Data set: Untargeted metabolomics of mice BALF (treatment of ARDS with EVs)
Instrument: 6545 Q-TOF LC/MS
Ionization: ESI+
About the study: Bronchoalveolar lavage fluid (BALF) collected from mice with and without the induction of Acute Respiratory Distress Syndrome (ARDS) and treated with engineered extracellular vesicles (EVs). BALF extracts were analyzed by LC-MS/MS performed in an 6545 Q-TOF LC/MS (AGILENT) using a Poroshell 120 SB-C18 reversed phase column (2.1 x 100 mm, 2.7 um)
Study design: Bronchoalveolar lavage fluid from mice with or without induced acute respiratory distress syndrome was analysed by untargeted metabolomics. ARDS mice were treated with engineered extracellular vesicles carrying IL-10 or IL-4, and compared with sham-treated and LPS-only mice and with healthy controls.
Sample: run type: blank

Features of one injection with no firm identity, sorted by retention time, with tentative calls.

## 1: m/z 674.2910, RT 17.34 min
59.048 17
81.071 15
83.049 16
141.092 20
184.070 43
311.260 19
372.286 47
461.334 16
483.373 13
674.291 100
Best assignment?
Unknown.

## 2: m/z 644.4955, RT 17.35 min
89.060 69 C4H9O2+
133.086 100 C6H13O3+
135.098 6
177.110 46
199.092 7
221.138 14 C10H21O5+
309.192 6 C14H29O7+
327.200 9 C14H31O8+
459.283 27 C20H43O11+ (loss of C12H27N)
644.502 14 precursor
What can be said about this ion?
Ion C32H70NO11+, likely [M+NH4]+ of C32H66O11; structure open. Class: Organooxygen compounds.
Possible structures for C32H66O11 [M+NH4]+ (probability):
CCCCCCCCCCCCOCCOCCOCCOCCOCCOCCOCCOCCOCCOCCO, p=0.37
CC(C)CC(C)CC(CC(C)C)OCCOCCOCCOCCOCCOCCOCCOCCOCCOCCO, p=0.06
CCCCCCCCCCC(C)OCCOCCOCCOCCOCCOCCOCCOCCOCCOCCO (in silico), p=0.04
not listed, p=0.53

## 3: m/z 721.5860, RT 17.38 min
86.099 1
104.107 1
124.999 1
184.074 100 C5H15NO4P+
185.077 15
476.320 1
655.342 1
721.591 12 precursor
Which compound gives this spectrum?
Ion C39H82N2O7P+, likely [M+H]+ of C39H81N2O7P; structure open.

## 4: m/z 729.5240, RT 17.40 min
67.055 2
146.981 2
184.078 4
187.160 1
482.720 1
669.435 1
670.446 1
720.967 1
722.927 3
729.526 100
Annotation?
Tentative composition C38H76NNaO8P+. What was isolated is the M+1 isotope of that ion.

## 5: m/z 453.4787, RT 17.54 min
57.071 10 C4H9+
71.085 9 C5H11+
89.059 3
158.190 6 C10H24N+
186.220 7
251.077 3
270.316 14 C18H40N+ (loss of C11H21NO)
289.109 3
391.726 5
453.480 100 precursor
Identity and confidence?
Tentative composition C29H61N2O+.
Possible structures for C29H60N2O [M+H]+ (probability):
1-dodecyl-3-hexadecylurea, CCCCCCCCCCCCCCCCNC(=O)NCCCCCCCCCCCC, p=0.08
1-decyl-3-octadecylurea, CCCCCCCCCCCCCCCCCCNC(=O)NCCCCCCCCCC, p=0.07
octacosylurea, CCCCCCCCCCCCCCCCCCCCCCCCCCCCNC(N)=O, p=0.04
3-decyl-1,1-di(nonyl)urea, CCCCCCCCCCNC(=O)N(CCCCCCCCC)CCCCCCCCC, p=0.04
not listed, p=0.77

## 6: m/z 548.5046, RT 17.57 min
57.068 8
64.977 5
71.087 6 C5H11+
107.049 100 C7H7O+
149.060 84 C9H9O2+
163.111 10 C11H15O+
167.069 65 C9H11O3+
205.125 4
219.174 4 C15H23O+
419.352 14 C27H47O3+ (loss of C8H19N)
Best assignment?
[M+NH4]+ of C35H62O3; a weak lead is Irganox 1076, CCCCCCCCCCCCCCCCCCOC(=O)CCc1cc(C(C)(C)C)c(O)c(C(C)(C)C)c1 or something close to it.
Possible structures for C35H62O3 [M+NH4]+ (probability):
Irganox 1076, CCCCCCCCCCCCCCCCCCOC(=O)CCc1cc(C(C)(C)C)c(O)c(C(C)(C)C)c1, p=0.67
not listed, p=0.33

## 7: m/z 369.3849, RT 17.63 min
57.070 22 C4H9+
74.097 7 C4H12N+
83.086 3
130.159 100 C8H20N+
156.138 20 C9H18NO+
186.226 4
217.197 4
305.234 10
337.187 3
369.383 48 precursor
What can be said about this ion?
Ion C23H49N2O+, likely [M+H]+ of C23H48N2O; structure open. Class: Organic carbonic acids and derivatives.
Possible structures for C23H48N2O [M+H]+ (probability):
CCCCCCCCCCCCCCNC(=O)N(CCCC)CCCC (in silico), p=0.14
not listed, p=0.86

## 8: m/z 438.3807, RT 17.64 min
87.048 4
89.060 100
115.057 3
133.087 78
151.097 4 C6H15O4+
177.115 6
195.122 4
239.149 83 C10H23O6+ (loss of C13H29N)
297.115 3
421.208 4
Which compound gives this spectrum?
Ion C23H52NO6+, likely [M+NH4]+ of C23H48O6; structure open. Class: Organooxygen compounds.
Possible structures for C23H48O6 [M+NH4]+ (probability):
2-[2-[2-[2-(2-tridecoxyethoxy)ethoxy]ethoxy]ethoxy]ethanol, CCCCCCCCCCCCCOCCOCCOCCOCCOCCO, p=0.20
CCCCCCCCCCCC(C)OCCOCCOCCOCCOCCO (in silico), p=0.11
not listed, p=0.69

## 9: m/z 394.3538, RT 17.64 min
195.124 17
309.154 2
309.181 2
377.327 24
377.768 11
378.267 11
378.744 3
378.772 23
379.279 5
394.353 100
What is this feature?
Composition C21H48NO5+; not identified further. This scan alone may not settle the call.

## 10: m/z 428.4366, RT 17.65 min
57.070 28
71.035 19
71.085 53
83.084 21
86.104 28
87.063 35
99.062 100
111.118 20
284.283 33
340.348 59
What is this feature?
Unknown.

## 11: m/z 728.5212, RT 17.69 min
86.097 27 C5H12N+
137.134 6
146.983 100 C2H5NaO4P+
184.073 11
211.200 5
337.271 10 C19H38NaO3+
523.469 22
545.454 72
669.447 80 C35H67NaO8P+ (loss of C3H9N)
728.524 78 precursor
Best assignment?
Ion C38H76NNaO8P+, likely [M+Na]+ of C38H76NO8P; structure open. Class: Glycerophospholipids.

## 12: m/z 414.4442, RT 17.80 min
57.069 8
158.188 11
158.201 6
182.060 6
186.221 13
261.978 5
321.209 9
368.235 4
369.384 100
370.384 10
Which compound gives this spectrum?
Neutral losses: C2H7N to 369.384.

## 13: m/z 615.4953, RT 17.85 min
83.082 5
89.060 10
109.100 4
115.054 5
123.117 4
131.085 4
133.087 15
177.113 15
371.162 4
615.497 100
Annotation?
Tentative formulas, best first: C34H67N2O7+ (score 0.11, explains 57%).

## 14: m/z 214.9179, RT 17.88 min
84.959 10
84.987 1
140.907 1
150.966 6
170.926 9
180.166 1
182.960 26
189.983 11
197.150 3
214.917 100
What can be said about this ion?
Reads as inorganic or metal-containing ion. This scan alone may not settle the call.

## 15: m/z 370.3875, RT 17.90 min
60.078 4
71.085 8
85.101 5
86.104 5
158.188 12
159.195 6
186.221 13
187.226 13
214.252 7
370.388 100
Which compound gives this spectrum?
No confident match or formula.

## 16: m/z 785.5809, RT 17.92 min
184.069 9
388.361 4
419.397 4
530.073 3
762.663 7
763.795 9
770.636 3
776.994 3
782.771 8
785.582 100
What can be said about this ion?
Tentative composition C43H82N2O8P+.

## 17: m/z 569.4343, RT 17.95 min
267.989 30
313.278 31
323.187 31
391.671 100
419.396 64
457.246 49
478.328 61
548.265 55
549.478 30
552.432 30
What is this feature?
Tentative composition C35H62KO3+. Another ion of the same compound would help confirm this. Much of the strong signal is not assigned to this ion.

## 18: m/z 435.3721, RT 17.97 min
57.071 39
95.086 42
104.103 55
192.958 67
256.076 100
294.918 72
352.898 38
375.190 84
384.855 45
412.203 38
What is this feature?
Unassigned.

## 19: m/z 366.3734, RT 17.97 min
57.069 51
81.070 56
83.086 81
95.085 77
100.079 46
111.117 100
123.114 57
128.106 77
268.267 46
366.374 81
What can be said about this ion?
Probably FA 24:1 amide, C24H47NO, as [M+H]+.

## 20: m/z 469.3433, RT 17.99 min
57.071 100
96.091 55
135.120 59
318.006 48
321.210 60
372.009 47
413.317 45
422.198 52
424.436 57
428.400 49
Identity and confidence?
Tentative composition C29H45N2O3+.

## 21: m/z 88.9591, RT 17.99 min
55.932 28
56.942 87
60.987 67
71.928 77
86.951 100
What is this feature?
Reads as inorganic or metal-containing ion.

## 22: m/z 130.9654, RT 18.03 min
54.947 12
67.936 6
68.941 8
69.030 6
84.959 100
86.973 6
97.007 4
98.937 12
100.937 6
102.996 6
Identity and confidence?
Reads as inorganic or metal-containing ion. This scan alone may not settle the call.

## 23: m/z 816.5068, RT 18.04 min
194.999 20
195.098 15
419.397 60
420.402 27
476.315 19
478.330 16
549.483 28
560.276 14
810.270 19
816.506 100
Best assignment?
Unassigned.

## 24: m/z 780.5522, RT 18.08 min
86.097 20 C5H12N+
146.982 52
184.073 77 C5H15NO4P+
228.080 18
417.194 20
504.461 22 C29H62NO5+
575.509 35
597.487 94
721.480 100 C41H70O8P+ (loss of C3H9N)
780.556 100 precursor
Annotation?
Probably PC 36:5, C44H78NO8P, as [M+H]+.

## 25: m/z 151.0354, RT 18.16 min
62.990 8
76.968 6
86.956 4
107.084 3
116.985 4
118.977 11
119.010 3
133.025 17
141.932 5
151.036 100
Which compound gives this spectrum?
Neutral losses: H2O to 133.025, CH4O to 119.010.

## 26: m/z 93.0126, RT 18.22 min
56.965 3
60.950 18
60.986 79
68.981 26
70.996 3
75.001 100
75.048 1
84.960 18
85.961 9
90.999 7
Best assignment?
Neutral losses: H2O to 75.001, CH4O to 60.986.

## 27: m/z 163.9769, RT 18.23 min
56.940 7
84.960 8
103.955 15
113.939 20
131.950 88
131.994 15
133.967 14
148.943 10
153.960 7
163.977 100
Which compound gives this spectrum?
Reads as inorganic or metal-containing ion.

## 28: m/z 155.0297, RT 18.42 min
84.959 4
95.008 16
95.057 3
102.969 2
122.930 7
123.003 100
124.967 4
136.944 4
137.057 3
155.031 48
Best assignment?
Neutral losses: CH4O to 123.003, C2H4O2 to 95.008.

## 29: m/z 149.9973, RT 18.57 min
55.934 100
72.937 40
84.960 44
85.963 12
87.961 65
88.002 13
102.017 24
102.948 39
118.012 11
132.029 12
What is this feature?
Reads as inorganic or metal-containing ion.

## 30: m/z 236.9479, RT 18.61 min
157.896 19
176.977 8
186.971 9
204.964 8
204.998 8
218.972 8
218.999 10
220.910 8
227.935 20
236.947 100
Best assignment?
Tentative composition C6H3Cl2N2O4+. This scan alone may not settle the call.

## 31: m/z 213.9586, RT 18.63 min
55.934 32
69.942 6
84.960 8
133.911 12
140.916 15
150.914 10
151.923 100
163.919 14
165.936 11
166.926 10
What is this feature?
Reads as inorganic or metal-containing ion.

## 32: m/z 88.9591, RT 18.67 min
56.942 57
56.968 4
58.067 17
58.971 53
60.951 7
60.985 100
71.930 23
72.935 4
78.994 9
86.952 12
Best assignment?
Reads as inorganic or metal-containing ion.

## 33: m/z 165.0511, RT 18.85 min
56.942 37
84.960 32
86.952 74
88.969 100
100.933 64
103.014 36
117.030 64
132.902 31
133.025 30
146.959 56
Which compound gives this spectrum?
Neutral losses: CH4O to 133.025.

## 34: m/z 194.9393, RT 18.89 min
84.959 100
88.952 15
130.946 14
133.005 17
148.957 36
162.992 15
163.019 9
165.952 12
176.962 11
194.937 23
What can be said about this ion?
Reads as inorganic or metal-containing ion. This scan alone may not settle the call.
